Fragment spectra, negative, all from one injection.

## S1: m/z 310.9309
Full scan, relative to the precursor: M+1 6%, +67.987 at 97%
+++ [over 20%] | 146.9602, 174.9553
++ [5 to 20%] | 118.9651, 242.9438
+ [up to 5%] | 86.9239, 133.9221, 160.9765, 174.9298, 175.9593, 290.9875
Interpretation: Reads as inorganic or metal-containing ion. It comes off at 10.6 min. Energy setting: 40.

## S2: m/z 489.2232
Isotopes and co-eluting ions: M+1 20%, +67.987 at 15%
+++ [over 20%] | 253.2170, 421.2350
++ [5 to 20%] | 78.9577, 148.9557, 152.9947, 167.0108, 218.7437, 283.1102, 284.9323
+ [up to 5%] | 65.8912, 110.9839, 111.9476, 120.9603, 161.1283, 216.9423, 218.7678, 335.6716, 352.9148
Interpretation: Ion C21H39NaO9P-, likely [M-H+HCOONa]- of C20H39O7P; structure open. Another ion of the same compound would help confirm this. It comes off at 10.6 min. Energy setting: 40.
Fragment ions: 78.9577 O3P-; 253.2170 C16H29O2-

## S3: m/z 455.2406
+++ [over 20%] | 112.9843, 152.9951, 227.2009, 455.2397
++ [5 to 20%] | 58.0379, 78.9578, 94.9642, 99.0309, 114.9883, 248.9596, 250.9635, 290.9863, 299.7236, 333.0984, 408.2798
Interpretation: Composition C20H40O9P-; not identified further. This scan alone may not settle the call. The spectrum may be mixed. It comes off at 10.6 min. Energy setting: 40.
Fragment ions: 78.9578 O3P-; 152.9951 C3H6O5P-; 227.2009 C14H27O2-; 455.2397 precursor

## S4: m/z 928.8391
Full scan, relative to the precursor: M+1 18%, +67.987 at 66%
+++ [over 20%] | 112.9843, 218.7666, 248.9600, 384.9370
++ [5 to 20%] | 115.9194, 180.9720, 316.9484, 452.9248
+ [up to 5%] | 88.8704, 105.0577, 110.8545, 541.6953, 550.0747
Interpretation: Likely salt cluster ion: C14H10O24F6Na11-. It comes off at 10.6 min. Energy setting: 40.

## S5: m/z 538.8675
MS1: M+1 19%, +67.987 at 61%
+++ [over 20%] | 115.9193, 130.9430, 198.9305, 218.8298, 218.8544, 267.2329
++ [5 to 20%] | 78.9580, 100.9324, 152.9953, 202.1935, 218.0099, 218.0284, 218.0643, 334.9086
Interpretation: Reads as inorganic or metal-containing ion. It comes off at 10.6 min. Energy setting: 40.

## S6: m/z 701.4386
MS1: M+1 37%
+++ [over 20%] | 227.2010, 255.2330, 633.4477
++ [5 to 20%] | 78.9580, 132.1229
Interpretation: Candidate ion formulas, none certain: C37H66O10P- (91% of fragment height). If right, neutral C37H67O10P, [M-H]-. Under C37H66O10P-: main product ions: 255.2330 C16H31O2-, 227.2010 C14H27O2-, 78.9580 O3P-. It comes off at 10.6 min. Energy setting: 40.

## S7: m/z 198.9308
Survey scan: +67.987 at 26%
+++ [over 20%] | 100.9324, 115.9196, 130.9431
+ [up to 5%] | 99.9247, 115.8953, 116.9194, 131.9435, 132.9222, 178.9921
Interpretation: Reads as inorganic or metal-containing ion. It comes off at 10.6 min. Energy setting: 40.

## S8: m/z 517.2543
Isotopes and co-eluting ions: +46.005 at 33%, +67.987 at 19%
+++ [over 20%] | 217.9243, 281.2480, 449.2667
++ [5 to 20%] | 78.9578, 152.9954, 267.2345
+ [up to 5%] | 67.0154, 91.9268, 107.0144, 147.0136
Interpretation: Ion C23H43NaO9P-, likely [M-H+HCOONa]- of C22H43O7P; structure open. Another ion of the same compound would help confirm this. It comes off at 10.6 min. Energy setting: 40.
Fragment ions: 78.9578 O3P-; 267.2345 C17H31O2-

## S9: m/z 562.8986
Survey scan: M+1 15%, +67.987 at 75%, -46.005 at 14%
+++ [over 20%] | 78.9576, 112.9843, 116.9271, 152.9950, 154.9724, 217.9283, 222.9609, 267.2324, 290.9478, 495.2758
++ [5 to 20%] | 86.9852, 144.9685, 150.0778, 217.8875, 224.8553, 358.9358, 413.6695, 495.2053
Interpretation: Reads as inorganic or metal-containing ion. It comes off at 10.6 min. Energy setting: 40.

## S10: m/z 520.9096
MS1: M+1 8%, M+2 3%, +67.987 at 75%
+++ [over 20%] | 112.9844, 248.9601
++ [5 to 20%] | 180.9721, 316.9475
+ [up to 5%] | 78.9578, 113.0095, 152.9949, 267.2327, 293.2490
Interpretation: Reads as inorganic or metal-containing ion. It comes off at 10.6 min. Energy setting: 40.

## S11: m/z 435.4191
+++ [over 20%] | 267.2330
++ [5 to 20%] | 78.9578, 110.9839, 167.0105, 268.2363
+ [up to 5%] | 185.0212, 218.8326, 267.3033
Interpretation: Candidate ion formulas, none certain: C29H55O2- (44% of fragment height). If right, neutral C29H56O2, [M-H]-. The spectrum may be mixed. It comes off at 10.6 min. Energy setting: 40.

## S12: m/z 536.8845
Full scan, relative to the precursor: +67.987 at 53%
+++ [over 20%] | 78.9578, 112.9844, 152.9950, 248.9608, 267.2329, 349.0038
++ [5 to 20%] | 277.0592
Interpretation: Reads as inorganic or metal-containing ion. It comes off at 10.6 min. Energy setting: 40.

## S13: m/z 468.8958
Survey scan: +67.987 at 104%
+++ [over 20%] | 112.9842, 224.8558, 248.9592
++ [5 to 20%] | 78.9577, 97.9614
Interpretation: Reads as inorganic or metal-containing ion. It comes off at 10.6 min. Energy setting: 40.

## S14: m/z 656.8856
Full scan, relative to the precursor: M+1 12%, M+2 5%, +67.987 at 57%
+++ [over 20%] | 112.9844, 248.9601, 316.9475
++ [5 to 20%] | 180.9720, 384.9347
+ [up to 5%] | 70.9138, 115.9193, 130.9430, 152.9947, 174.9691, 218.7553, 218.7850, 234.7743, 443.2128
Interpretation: Reads as inorganic or metal-containing ion. It comes off at 10.6 min. Energy setting: 40.

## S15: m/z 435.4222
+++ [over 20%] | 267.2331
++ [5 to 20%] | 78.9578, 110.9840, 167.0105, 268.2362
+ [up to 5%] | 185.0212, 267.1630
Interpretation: Candidate ion formulas, none certain: C29H55O2- (41% of fragment height). If right, neutral C29H56O2, [M-H]-. The spectrum may be mixed. It comes off at 10.6 min. Energy setting: 40.

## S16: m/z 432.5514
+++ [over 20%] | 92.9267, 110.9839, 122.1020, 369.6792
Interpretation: Reads as inorganic or metal-containing ion. The spectrum may be mixed. It comes off at 10.6 min. Energy setting: 40.

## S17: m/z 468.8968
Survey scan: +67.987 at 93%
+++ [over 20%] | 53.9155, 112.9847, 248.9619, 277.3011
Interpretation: Reads as inorganic or metal-containing ion. It comes off at 10.6 min. Energy setting: 40.

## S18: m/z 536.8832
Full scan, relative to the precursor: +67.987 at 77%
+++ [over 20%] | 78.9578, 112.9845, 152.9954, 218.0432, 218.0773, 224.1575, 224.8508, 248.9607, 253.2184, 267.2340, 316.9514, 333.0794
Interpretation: Reads as inorganic or metal-containing ion. This scan alone may not settle the call. It comes off at 10.6 min. Energy setting: 40.

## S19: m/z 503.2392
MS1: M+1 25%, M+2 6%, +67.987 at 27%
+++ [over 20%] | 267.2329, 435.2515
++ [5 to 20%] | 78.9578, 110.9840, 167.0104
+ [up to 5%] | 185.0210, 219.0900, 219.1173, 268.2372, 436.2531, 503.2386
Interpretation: Likely the lipid LPA 18:1 (C21H41O7P, [M-H+HCOONa]-). Another ion of the same compound would help confirm this. It comes off at 10.6 min. Energy setting: 40.
Fragment ions: 78.9578 O3P-; 267.2329 C17H31O2-; 503.2386 precursor

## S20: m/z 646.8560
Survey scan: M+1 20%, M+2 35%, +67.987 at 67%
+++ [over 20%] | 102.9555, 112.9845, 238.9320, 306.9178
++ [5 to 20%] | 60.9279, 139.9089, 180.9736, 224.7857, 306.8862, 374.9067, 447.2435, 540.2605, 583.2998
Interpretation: Reads as inorganic or metal-containing ion. It comes off at 10.6 min. Energy setting: 40.

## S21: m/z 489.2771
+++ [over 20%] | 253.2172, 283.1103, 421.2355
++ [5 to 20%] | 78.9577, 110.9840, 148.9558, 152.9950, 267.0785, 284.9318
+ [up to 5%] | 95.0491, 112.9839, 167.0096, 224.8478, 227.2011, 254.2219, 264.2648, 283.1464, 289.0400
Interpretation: Tentative composition C28H42O5P-. The spectrum may be mixed. It comes off at 10.6 min. Energy setting: 40.
Fragment ions: 78.9577 O3P-; 110.9840 CH4O4P-; 152.9950 C3H6O5P-; 167.0096 C4H8O5P-; 253.2172 C16H29O2-; 283.1103 C14H20O4P-; 283.1464 C15H24O3P-

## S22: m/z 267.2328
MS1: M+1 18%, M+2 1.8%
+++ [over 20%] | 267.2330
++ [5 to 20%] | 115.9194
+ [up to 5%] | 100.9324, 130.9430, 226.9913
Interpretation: Composition C17H31O2-; not identified further. Possibly formed in the source. It comes off at 10.6 min. Energy setting: 40.

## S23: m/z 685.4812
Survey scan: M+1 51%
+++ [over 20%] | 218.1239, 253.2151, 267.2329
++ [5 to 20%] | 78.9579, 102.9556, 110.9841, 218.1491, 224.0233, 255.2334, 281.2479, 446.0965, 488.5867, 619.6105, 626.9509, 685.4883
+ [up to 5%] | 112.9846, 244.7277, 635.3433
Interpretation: Ion C38H70O8P-, likely [M-H]- of C38H71O8P; structure open. It comes off at 10.6 min. Energy setting: 40.
Possible structures for C38H71O8P [M-H]- (probability): CCCCCCCC=CCCCCCCCC(=O)OCC(COP(=O)(O)OC)OC(=O)CCCCCCCC=CCCCCCCC (11%); CCCCCCC=CCCCCCCCC(=O)OCC(COP(=O)(O)OCC)OC(=O)CCCCCCCC=CCCCCCCC (6%); not listed (83%)
Fragment ions: 78.9579 O3P-; 110.9841 CH4O4P-; 253.2151 C16H29O2-; 255.2334 C16H31O2-; 267.2329 C17H31O2-; 281.2479 C18H33O2-

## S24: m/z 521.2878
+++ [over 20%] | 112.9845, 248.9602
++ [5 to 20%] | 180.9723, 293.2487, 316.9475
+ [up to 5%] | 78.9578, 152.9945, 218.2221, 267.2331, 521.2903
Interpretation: Tentative composition C25H46O9P-. Much of the strong signal is not assigned to this ion. The spectrum may be mixed. It comes off at 10.6 min. Energy setting: 40.

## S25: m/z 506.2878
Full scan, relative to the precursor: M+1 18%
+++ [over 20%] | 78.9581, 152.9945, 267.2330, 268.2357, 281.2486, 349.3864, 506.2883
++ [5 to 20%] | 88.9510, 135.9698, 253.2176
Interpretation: Ion C24H45NO8P-, likely [M-H]- of C24H46NO8P; structure open. Class: Glycerophospholipids. It comes off at 10.6 min. Energy setting: 40.
Possible structures for C24H46NO8P [M-H]- (probability): CCCCCCCC=CCCCCCCCC(=O)OCC(O)COP(=O)(O)OCCNC(C)=O (13%); CCCCCCCC=CCCCCCCCC(=O)NCCOP(=O)(O)OCC(O)COC(C)=O (5%); not listed (82%)
Fragment ions: 78.9581 O3P-; 152.9945 C3H6O5P-; 253.2176 C16H29O2-; 267.2330 C17H31O2-; 281.2486 C18H33O2-; 506.2883 precursor

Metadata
Sample origin: Edwardsiella tarda
MS platform: Agilent 6470A
Treatment: exogenous L-arginine
Strain: ATCC 15947
Time: 5 h
Medium: M9 minimal medium
Material: Bacterial cells
This injection: sample source: Wild-type
Dataset: Impact of Exogenous Arginine Addition on the Bacterial Metabolome
